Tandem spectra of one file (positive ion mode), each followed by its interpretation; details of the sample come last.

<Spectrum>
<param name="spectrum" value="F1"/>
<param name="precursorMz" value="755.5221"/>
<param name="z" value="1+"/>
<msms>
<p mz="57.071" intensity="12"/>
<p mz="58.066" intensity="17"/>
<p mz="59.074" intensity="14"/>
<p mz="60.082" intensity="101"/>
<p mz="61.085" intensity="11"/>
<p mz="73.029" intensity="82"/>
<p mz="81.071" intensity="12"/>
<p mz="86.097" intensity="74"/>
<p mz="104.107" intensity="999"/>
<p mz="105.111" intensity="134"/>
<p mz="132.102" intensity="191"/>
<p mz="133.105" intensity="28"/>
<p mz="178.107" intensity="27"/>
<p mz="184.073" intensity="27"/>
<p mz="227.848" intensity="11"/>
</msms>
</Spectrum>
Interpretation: By mass alone: 132.102 C6H14NO2+, 104.107 C5H14NO+, 86.097 C5H12N+, 73.029 C3H5O2+. RT = 19.6 min

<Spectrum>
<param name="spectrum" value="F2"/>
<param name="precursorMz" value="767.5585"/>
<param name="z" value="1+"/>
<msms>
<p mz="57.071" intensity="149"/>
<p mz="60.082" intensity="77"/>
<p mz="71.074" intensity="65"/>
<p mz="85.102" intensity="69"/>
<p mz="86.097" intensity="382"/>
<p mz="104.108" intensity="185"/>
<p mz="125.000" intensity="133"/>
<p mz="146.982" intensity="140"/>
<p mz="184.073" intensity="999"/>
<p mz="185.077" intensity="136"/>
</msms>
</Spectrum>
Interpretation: By mass alone: 104.108 C5H14NO+, 86.097 C5H12N+, 85.102 C6H13+. RT = 19.6 min

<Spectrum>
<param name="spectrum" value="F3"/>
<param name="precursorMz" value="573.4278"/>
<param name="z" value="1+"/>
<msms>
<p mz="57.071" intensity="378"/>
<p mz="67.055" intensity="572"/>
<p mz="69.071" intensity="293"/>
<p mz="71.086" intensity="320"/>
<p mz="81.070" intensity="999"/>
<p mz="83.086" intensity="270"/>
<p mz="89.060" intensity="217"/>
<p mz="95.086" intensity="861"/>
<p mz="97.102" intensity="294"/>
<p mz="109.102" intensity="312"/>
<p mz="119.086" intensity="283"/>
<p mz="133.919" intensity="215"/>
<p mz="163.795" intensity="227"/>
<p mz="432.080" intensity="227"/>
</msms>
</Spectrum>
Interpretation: By mass alone: 119.086 C9H11+, 109.102 C8H13+, 97.102 C7H13+, 95.086 C7H11+, 89.060 C4H9O2+, 81.070 C6H9+, 71.086 C5H11+. RT = 19.6 min

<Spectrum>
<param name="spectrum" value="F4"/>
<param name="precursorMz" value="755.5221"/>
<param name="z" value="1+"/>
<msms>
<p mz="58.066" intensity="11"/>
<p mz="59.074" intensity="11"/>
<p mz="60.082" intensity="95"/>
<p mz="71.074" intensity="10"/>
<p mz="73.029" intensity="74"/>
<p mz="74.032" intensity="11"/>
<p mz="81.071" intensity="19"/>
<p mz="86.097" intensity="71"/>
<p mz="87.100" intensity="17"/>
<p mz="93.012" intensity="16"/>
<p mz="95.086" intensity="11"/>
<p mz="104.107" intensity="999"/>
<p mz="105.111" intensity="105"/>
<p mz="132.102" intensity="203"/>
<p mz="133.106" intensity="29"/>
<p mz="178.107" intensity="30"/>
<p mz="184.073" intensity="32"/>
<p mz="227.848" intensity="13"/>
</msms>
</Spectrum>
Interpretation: By mass alone: 132.102 C6H14NO2+, 104.107 C5H14NO+, 86.097 C5H12N+, 73.029 C3H5O2+. RT = 19.6 min

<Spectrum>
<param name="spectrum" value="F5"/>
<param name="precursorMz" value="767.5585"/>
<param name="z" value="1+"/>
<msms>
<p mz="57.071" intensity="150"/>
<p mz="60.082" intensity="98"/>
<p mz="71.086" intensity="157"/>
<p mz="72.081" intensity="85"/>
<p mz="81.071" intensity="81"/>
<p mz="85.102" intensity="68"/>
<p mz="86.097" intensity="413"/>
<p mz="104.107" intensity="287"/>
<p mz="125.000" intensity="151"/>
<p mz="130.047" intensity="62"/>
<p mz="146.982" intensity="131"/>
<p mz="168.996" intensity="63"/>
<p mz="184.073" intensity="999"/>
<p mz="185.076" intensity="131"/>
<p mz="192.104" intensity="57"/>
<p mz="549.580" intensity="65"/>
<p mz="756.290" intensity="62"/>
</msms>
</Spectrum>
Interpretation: By mass alone: 104.107 C5H14NO+, 86.097 C5H12N+, 85.102 C6H13+, 81.071 C6H9+, 72.081 C4H10N+, 71.086 C5H11+. RT = 19.6 min

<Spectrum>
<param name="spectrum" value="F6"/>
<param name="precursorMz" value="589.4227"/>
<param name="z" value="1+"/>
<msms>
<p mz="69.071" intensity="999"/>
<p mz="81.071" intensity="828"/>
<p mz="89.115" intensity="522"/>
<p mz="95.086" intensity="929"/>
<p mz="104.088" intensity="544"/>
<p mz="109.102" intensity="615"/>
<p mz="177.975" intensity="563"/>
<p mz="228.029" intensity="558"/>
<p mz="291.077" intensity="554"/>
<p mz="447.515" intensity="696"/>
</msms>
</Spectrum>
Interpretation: Best ion formula, uncertain: C32H62O7P+. This scan alone may not settle the call. RT = 19.7 min

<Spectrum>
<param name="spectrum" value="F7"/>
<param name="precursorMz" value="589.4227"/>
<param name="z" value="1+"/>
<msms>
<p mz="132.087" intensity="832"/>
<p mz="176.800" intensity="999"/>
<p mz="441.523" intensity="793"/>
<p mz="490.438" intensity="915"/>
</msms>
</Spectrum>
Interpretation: Best ion formula, uncertain: C32H62O7P+. This scan alone may not settle the call. RT = 19.8 min

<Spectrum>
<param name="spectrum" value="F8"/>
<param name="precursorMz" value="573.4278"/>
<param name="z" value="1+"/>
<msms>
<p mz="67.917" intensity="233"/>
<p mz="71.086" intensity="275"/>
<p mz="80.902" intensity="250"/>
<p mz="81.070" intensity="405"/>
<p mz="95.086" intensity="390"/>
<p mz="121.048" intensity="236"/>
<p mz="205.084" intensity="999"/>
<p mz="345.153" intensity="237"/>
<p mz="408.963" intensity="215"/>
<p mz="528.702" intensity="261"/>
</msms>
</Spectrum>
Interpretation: C37H58NaO3+; most likely C37H58O3 as [M+Na]+. No structure assigned. This scan alone may not settle the call. RT = 19.9 min.
Peaks:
- m/z 205.084 C10H14NaO3+
- m/z 95.086 C7H11+
- m/z 81.070 C6H9+
- m/z 71.086 C5H11+

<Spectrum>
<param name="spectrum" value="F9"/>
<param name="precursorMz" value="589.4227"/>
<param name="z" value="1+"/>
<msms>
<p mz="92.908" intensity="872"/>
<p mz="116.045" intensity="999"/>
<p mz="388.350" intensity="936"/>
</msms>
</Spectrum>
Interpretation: Best ion formula, uncertain: C32H62O7P+. This scan alone may not settle the call. RT = 19.9 min

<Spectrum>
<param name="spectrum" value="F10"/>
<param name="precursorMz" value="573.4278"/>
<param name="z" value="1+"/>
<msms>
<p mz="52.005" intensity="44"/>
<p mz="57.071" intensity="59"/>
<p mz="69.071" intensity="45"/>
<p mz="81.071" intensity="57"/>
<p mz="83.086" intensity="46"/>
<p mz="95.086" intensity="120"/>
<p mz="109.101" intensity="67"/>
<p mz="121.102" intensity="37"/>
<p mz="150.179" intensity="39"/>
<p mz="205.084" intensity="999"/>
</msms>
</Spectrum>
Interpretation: Best ion formula, uncertain: C37H58NaO3+. Class: Steroids and steroid derivatives. RT = 20.0 min.
Peaks:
- m/z 205.084 C10H14NaO3+
- m/z 109.101 C8H13+
- m/z 95.086 C7H11+
- m/z 83.086 C6H11+
- m/z 81.071 C6H9+
- m/z 69.071 C5H9+
- m/z 57.071 C4H9+

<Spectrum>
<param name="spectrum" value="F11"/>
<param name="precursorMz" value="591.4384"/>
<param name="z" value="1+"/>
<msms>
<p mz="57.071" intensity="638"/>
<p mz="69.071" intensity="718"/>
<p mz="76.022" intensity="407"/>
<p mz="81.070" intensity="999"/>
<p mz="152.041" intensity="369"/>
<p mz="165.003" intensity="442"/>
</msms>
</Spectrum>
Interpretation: Best ion formula, uncertain: C37H60NaO4+. Another ion of the same compound would help confirm this. RT = 20.0 min.
Peaks:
- m/z 81.070 C6H9+
- m/z 69.071 C5H9+
- m/z 57.071 C4H9+

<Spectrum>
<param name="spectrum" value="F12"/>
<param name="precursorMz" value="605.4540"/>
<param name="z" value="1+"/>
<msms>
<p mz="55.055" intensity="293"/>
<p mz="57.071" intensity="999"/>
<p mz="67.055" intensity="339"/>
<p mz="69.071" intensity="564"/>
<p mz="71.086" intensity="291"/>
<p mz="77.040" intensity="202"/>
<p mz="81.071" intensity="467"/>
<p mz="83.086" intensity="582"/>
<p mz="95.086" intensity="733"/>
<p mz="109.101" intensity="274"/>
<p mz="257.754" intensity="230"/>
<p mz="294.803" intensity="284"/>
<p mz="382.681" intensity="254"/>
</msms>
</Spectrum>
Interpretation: By mass alone: 109.101 C8H13+, 95.086 C7H11+, 81.071 C6H9+. RT = 20.0 min

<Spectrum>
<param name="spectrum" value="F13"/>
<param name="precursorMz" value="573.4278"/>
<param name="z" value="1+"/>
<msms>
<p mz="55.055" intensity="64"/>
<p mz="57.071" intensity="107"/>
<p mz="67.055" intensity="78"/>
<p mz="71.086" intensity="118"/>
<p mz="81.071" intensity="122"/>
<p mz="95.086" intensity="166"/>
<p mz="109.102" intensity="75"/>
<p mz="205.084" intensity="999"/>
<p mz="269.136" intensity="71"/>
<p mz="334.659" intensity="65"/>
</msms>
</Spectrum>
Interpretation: Best ion formula, uncertain: C37H58NaO3+. Class: Steroids and steroid derivatives. RT = 20.1 min.
Peaks:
- m/z 205.084 C10H14NaO3+
- m/z 109.102 C8H13+
- m/z 95.086 C7H11+
- m/z 81.071 C6H9+
- m/z 71.086 C5H11+
- m/z 67.055 C5H7+
- m/z 57.071 C4H9+
- m/z 55.055 C4H7+

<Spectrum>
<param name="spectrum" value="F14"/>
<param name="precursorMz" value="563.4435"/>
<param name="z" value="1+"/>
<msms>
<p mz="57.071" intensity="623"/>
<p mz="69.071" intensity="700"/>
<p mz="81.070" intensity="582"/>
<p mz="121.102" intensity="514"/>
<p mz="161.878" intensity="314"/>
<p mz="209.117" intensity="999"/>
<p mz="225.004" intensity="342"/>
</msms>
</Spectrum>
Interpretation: C36H60NaO3+; most likely C36H60O3 as [M+Na]+. No structure assigned. Class: Steroids and steroid derivatives. This scan alone may not settle the call. RT = 20.1 min.
Structure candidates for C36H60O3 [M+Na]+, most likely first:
- CC(=O)CCCCCCC(=O)OC1CCC2(C)C(=CCC3C2CCC2(C)C(C(C)CCCC(C)C)CCC32)C1 (12%)
- CC(C)CCCC(C)C1CCC2C3CC=C4CC(OC(=O)CCCCCCCC=O)CCC4(C)C3CCC12C (11%)
- something else (77%)
Peaks:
- m/z 209.117 C10H18NaO3+
- m/z 121.102 C9H13+
- m/z 81.070 C6H9+
- m/z 69.071 C5H9+
- m/z 57.071 C4H9+

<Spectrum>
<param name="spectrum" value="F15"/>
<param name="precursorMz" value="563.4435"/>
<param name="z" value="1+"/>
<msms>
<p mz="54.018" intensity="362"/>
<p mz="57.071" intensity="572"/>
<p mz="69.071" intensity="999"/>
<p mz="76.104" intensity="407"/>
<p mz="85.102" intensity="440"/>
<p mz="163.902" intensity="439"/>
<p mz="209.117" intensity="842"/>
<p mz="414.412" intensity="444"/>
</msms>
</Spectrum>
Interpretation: C36H60NaO3+; most likely C36H60O3 as [M+Na]+. No structure assigned. Class: Steroids and steroid derivatives. This scan alone may not settle the call. RT = 20.2 min.
Structure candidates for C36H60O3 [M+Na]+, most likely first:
- CC(=O)CCCCCCC(=O)OC1CCC2(C)C(=CCC3C2CCC2(C)C(C(C)CCCC(C)C)CCC32)C1 (12%)
- CC(C)CCCC(C)C1CCC2C3CC=C4CC(OC(=O)CCCCCCCC=O)CCC4(C)C3CCC12C (11%)
- something else (77%)
Peaks:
- m/z 209.117 C12H17O3+
- m/z 85.102 C6H13+
- m/z 69.071 C5H9+
- m/z 57.071 C4H9+

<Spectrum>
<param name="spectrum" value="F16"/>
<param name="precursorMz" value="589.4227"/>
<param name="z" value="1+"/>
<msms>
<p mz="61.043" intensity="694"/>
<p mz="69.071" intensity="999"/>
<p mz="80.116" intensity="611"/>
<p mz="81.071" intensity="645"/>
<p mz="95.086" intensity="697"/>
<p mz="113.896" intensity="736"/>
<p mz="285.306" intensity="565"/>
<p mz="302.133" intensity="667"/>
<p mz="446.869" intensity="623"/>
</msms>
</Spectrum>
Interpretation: Best ion formula, uncertain: C32H62O7P+. This scan alone may not settle the call. RT = 20.2 min

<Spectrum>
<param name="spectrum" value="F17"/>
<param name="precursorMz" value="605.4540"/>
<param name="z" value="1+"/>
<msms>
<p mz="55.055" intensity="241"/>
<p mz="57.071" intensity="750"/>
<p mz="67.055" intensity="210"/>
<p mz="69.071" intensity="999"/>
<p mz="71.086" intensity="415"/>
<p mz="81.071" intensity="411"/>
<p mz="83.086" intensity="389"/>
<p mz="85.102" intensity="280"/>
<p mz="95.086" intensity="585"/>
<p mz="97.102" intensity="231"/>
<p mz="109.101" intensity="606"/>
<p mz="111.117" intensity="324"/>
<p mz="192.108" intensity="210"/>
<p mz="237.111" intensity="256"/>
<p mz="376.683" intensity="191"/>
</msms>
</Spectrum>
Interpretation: By mass alone: 111.117 C8H15+, 109.101 C8H13+, 95.086 C7H11+, 85.102 C6H13+, 83.086 C6H11+, 71.086 C5H11+. RT = 20.3 min

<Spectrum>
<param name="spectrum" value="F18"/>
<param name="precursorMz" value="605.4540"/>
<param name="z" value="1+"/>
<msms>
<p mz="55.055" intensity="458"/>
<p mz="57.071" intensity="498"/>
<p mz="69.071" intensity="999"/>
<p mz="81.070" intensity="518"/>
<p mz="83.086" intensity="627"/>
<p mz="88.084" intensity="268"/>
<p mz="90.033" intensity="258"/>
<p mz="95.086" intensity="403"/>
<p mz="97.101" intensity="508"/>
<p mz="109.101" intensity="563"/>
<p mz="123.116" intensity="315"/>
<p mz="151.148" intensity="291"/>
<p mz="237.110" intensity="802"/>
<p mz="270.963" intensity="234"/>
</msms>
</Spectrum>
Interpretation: By mass alone: 97.101 C7H13+, 95.086 C7H11+, 83.086 C6H11+, 81.070 C6H9+, 69.071 C5H9+. RT = 20.3 min

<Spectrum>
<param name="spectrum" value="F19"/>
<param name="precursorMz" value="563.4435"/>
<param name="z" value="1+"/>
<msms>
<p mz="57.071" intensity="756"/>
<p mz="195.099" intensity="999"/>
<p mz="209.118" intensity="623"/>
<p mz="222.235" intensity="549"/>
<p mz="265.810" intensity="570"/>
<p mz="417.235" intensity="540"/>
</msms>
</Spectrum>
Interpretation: C36H60NaO3+; most likely C36H60O3 as [M+Na]+. No structure assigned. Class: Steroids and steroid derivatives. This scan alone may not settle the call. RT = 20.4 min.
Structure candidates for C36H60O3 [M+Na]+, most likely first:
- CC(=O)CCCCCCC(=O)OC1CCC2(C)C(=CCC3C2CCC2(C)C(C(C)CCCC(C)C)CCC32)C1 (12%)
- CC(C)CCCC(C)C1CCC2C3CC=C4CC(OC(=O)CCCCCCCC=O)CCC4(C)C3CCC12C (11%)
- something else (77%)
Peaks:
- m/z 209.118 C12H17O3+
- m/z 195.099 C9H16NaO3+
- m/z 57.071 C4H9+

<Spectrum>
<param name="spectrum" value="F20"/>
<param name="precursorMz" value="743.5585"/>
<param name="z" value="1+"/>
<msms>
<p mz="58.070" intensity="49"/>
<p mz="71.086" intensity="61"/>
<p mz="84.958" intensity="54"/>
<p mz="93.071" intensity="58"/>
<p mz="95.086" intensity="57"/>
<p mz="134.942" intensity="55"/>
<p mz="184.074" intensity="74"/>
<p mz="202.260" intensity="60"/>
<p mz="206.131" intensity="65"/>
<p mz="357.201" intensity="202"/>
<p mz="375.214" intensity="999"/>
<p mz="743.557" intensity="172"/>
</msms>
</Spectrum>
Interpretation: By mass alone: 95.086 C7H11+, 93.071 C7H9+, 71.086 C5H11+. RT = 20.4 min

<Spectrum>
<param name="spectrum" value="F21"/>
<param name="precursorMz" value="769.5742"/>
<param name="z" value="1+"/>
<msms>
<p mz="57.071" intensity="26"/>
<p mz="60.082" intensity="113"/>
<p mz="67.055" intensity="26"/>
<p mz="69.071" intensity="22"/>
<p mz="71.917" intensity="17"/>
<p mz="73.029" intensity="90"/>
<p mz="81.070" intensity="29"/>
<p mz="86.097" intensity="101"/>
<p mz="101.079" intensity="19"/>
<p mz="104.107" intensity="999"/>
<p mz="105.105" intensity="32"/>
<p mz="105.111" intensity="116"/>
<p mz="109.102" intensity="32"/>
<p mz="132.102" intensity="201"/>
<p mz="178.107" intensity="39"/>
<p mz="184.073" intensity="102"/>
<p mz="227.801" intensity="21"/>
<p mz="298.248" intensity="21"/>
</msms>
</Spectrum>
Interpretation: By mass alone: 132.102 C6H14NO2+, 104.107 C5H14NO+, 86.097 C5H12N+, 73.029 C3H5O2+. RT = 20.5 min

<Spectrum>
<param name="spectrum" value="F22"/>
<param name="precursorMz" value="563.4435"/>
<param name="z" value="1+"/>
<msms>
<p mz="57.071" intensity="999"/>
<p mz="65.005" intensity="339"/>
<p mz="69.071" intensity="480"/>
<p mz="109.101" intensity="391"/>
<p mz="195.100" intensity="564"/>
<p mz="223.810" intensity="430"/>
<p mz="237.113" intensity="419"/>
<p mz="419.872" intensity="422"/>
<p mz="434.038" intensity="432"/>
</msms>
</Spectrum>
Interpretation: C36H60NaO3+; most likely C36H60O3 as [M+Na]+. No structure assigned. Class: Steroids and steroid derivatives. This scan alone may not settle the call. RT = 20.5 min.
Structure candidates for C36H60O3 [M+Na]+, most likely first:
- CC(=O)CCCCCCC(=O)OC1CCC2(C)C(=CCC3C2CCC2(C)C(C(C)CCCC(C)C)CCC32)C1 (12%)
- CC(C)CCCC(C)C1CCC2C3CC=C4CC(OC(=O)CCCCCCCC=O)CCC4(C)C3CCC12C (11%)
- something else (77%)
Peaks:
- m/z 195.100 C9H16NaO3+
- m/z 109.101 C8H13+
- m/z 69.071 C5H9+
- m/z 57.071 C4H9+

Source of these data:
Source: Homo sapiens
Acquired on: Q Exactive Plus
Study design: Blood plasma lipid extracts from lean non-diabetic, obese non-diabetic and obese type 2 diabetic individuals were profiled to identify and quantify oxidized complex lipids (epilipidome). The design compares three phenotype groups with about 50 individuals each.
Extract: MTBE/methanol
Material: blood plasma
Study: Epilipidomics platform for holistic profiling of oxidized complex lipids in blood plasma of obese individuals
